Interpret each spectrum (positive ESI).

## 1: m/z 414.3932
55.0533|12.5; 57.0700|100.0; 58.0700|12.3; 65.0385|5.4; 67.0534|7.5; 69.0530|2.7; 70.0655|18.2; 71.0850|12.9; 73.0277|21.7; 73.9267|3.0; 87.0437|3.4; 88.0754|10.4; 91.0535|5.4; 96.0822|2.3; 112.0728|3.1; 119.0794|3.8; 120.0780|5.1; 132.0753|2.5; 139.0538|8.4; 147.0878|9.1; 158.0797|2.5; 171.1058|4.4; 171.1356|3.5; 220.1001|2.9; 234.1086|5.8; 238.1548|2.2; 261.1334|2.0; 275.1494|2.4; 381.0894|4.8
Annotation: Tentative formulas, best first: C25H52NO3+ (score 0.57, explains 75%). The first would be C25H51NO3 as [M+H]+. Assuming C25H52NO3+: main product ions: 91.0535 C7H7+, 88.0754 C4H10NO+, 73.0277 C3H5O2+, 71.0850 C5H11+, 70.0655 C4H8N+, 67.0534 C5H7+, 65.0385 C5H5+, 57.0700 C4H9+, 55.0533 C4H7+. Eluted at 3.0 min.

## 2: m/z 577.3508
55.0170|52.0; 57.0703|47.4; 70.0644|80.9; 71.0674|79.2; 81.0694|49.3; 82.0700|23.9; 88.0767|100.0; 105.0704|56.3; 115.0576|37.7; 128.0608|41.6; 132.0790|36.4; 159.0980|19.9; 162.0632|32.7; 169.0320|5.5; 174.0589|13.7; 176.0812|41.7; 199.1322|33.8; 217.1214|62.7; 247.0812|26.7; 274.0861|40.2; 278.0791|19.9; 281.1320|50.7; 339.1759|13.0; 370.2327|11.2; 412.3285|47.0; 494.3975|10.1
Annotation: Low-mass fragments fit 88.0767 C4H10NO+, 70.0644 C4H8N+, 57.0703 C4H9+, 55.0170 C3H3O+. Possible markers: 70.0644 (proline immonium). Eluted at 3.0 min.

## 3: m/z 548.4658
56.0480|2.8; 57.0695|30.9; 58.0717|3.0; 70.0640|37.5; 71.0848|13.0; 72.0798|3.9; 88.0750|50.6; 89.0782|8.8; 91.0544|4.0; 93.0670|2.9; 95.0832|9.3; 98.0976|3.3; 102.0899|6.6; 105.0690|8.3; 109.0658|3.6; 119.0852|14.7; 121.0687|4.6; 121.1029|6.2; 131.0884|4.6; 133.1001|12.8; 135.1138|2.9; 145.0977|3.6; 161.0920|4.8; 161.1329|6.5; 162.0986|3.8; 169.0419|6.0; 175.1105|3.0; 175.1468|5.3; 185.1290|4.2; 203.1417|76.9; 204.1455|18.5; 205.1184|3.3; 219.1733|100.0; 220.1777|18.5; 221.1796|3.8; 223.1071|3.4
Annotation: Low-mass fragments fit 88.0750 C4H10NO+, 71.0848 C5H11+, 70.0640 C4H8N+, 57.0695 C4H9+. Possible markers: 70.0640 (proline immonium). Eluted at 3.1 min.

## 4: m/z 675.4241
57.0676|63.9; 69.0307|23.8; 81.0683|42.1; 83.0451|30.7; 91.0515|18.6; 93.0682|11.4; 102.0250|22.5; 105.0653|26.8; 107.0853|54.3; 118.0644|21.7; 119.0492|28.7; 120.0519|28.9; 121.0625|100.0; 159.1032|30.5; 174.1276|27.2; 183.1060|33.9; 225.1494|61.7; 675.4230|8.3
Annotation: Low-mass fragments fit 174.1276 C12H16N+, 107.0853 C8H11+. Eluted at 3.2 min.

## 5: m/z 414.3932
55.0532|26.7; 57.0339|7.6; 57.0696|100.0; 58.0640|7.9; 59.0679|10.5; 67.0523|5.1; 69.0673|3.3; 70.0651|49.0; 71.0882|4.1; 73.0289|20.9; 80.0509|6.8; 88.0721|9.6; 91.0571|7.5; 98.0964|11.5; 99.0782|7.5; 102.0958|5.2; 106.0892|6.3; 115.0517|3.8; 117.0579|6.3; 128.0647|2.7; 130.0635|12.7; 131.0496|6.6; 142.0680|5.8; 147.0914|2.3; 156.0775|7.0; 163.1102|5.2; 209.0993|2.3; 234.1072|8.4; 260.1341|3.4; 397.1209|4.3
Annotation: Tentative formulas, best first: C25H52NO3+ (score 0.69, explains 66%). The first would be C25H51NO3 as [M+H]+. Assuming C25H52NO3+: fragment formulas: 163.1102 C11H15O+, 98.0964 C6H12N+, 73.0289 C3H5O2+, 70.0651 C4H8N+, 58.0640 C3H8N+, 57.0696 C4H9+, 57.0339 C3H5O+, 55.0532 C4H7+. Eluted at 3.0 min.

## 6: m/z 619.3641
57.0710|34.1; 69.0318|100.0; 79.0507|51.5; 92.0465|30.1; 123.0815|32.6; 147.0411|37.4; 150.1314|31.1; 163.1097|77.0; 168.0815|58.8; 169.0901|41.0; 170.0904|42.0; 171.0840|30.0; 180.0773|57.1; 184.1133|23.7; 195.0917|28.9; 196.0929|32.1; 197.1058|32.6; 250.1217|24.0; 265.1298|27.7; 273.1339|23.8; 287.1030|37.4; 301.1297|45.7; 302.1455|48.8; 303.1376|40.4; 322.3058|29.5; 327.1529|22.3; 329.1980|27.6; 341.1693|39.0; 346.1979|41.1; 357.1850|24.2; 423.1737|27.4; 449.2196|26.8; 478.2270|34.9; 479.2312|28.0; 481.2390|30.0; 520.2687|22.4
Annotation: Low-mass fragments fit 123.0815 C8H11O+, 57.0710 C4H9+. Eluted at 3.0 min.

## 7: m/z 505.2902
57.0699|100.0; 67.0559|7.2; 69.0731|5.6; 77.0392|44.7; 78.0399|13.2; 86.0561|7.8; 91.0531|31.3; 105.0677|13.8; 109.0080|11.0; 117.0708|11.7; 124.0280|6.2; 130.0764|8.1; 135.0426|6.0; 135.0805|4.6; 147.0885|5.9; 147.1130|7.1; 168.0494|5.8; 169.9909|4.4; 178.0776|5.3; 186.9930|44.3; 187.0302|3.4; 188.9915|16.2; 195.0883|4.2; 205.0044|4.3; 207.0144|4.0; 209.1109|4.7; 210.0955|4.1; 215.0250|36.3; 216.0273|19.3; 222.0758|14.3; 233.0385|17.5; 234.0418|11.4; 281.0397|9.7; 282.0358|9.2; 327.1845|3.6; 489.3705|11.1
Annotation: Tentative composition C29H46O3PS+. Eluted at 3.2 min.
Peaks:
  281.0397: C13H14O3PS+
  205.0044: C10H6O3P+
  117.0708: C9H9+
  91.0531: C7H7+
  77.0392: C6H5+
  57.0699: C4H9+
Chance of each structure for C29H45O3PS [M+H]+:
  CSP(=O)(Oc1ccc(C(C)(C)C)cc1C(C)(C)C)Oc1ccc(C(C)(C)C)cc1C(C)(C)C (in silico) (0.15)
  none of these (0.85)

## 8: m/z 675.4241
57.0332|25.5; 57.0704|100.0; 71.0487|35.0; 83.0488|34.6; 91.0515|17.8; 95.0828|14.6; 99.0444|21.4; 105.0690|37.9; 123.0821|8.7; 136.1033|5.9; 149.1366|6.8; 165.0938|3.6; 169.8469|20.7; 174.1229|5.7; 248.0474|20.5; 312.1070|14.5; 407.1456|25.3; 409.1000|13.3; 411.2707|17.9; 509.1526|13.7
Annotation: Low-mass fragments fit 57.0704 C4H9+, 57.0332 C3H5O+. Eluted at 3.2 min.

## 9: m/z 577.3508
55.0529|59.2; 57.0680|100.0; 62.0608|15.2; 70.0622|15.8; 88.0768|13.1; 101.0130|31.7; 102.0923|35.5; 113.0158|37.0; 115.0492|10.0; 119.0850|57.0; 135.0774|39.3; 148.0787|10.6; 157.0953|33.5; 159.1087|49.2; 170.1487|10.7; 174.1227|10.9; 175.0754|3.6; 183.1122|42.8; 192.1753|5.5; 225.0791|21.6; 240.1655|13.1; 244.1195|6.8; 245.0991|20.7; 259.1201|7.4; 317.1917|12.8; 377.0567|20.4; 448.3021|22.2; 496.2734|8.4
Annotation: Tentative composition C37H45N4O2+. Eluted at 3.0 min.
Peaks:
  496.2734: C35H34N3+
  448.3021: C33H38N+
  317.1917: C23H25O+
  192.1753: C13H22N+
  183.1122: C9H15N2O2+
  174.1227: C7H16N3O2+
  157.0953: C7H13N2O2+
  119.0850: C9H11+
  115.0492: C4H7N2O2+
  102.0923: C5H12NO+
  88.0768: C4H10NO+
  62.0608: C2H8NO+
  55.0529: C4H7+

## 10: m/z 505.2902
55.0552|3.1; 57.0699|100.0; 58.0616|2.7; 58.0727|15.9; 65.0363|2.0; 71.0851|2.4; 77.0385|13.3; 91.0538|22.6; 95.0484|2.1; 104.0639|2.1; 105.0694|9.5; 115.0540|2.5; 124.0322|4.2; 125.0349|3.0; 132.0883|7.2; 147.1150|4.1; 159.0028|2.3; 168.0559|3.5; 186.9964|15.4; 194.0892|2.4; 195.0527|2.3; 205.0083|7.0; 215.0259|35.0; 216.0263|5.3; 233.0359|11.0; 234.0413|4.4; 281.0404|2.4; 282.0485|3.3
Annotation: Tentative composition C29H46O3PS+. Eluted at 3.2 min.
Peaks:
  147.1150: C11H15+
  105.0694: C8H9+
  91.0538: C7H7+
  77.0385: C6H5+
  57.0699: C4H9+
Chance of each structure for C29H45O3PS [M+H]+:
  CSP(=O)(Oc1ccc(C(C)(C)C)cc1C(C)(C)C)Oc1ccc(C(C)(C)C)cc1C(C)(C)C (in silico) (0.15)
  none of these (0.85)

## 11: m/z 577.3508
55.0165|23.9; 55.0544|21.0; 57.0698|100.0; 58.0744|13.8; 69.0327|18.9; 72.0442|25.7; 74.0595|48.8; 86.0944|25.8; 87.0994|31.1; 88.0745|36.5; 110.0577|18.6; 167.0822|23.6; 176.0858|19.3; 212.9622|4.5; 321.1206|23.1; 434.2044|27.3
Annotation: Low-mass fragments fit 88.0745 C4H10NO+, 74.0595 C3H8NO+, 72.0442 C3H6NO+, 57.0698 C4H9+, 55.0544 C4H7+, 55.0165 C3H3O+. Eluted at 3.0 min.

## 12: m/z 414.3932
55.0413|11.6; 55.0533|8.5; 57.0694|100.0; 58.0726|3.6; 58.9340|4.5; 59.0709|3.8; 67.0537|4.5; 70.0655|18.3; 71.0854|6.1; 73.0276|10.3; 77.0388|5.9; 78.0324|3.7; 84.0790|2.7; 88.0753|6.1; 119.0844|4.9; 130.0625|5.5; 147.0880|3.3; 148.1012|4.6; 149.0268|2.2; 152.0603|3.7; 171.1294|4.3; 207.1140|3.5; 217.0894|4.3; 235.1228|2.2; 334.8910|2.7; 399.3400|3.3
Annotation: Tentative formulas, best first: C25H52NO3+ (score 0.76, explains 82%). The first would be C25H51NO3 as [M+H]+. Assuming C25H52NO3+: fragments: 119.0844 C9H11+, 88.0753 C4H10NO+, 77.0388 C6H5+, 73.0276 C3H5O2+, 71.0854 C5H11+, 70.0655 C4H8N+, 67.0537 C5H7+, 57.0694 C4H9+, 55.0533 C4H7+. Eluted at 3.0 min.

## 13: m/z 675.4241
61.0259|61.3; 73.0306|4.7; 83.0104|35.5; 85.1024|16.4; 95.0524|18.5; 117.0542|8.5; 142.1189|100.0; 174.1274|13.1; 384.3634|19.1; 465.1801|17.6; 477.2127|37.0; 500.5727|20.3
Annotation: Low-mass fragments fit 117.0542 C5H9O3+, 85.1024 C6H13+. Eluted at 3.2 min.

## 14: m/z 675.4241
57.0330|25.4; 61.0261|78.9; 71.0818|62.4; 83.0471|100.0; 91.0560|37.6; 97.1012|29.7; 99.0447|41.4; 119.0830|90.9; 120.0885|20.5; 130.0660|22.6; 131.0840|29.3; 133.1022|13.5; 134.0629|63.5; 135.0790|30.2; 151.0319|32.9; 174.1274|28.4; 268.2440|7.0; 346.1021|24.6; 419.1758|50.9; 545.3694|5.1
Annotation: Low-mass fragments fit 97.1012 C7H13+, 57.0330 C3H5O+. Eluted at 3.2 min.

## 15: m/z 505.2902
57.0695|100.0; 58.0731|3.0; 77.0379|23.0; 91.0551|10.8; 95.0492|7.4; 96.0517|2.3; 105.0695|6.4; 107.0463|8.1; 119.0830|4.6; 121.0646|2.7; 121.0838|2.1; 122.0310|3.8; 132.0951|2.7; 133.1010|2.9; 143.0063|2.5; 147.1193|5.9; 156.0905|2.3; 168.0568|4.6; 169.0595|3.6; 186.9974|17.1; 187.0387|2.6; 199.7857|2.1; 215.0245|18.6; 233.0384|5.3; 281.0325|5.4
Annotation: Tentative composition C29H46O3PS+. Eluted at 3.2 min.
Peaks:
  147.1193: C8H19S+
  105.0695: C8H9+
  91.0551: C7H7+
  77.0379: C6H5+
  57.0695: C4H9+
Chance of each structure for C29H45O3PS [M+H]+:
  CSP(=O)(Oc1ccc(C(C)(C)C)cc1C(C)(C)C)Oc1ccc(C(C)(C)C)cc1C(C)(C)C (in silico) (0.15)
  none of these (0.85)

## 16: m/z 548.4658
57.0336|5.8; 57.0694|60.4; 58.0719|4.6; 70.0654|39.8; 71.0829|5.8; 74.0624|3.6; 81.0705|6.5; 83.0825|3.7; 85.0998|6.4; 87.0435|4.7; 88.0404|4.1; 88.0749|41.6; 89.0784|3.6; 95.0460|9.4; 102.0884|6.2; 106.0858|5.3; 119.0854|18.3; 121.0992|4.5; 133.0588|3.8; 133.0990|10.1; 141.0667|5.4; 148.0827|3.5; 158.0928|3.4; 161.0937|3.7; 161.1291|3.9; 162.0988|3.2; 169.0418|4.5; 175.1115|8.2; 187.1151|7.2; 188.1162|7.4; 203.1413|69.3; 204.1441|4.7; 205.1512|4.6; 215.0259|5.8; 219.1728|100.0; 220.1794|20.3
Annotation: Low-mass fragments fit 119.0854 C9H11+, 106.0858 C4H12NO2+, 88.0749 C4H10NO+, 85.0998 C6H13+, 81.0705 C6H9+, 70.0654 C4H8N+, 57.0694 C4H9+, 57.0336 C3H5O+. Possible markers: 70.0654 (proline immonium). Eluted at 3.2 min.

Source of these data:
Species: Antarctic bacteria
Mass spectrometer: Agilent QTOF
Preparation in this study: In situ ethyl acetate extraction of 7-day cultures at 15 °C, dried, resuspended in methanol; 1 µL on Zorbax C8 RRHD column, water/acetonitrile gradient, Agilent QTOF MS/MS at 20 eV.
Treatment: lipopolysaccharide (LPS)
Medium: M2
Dataset: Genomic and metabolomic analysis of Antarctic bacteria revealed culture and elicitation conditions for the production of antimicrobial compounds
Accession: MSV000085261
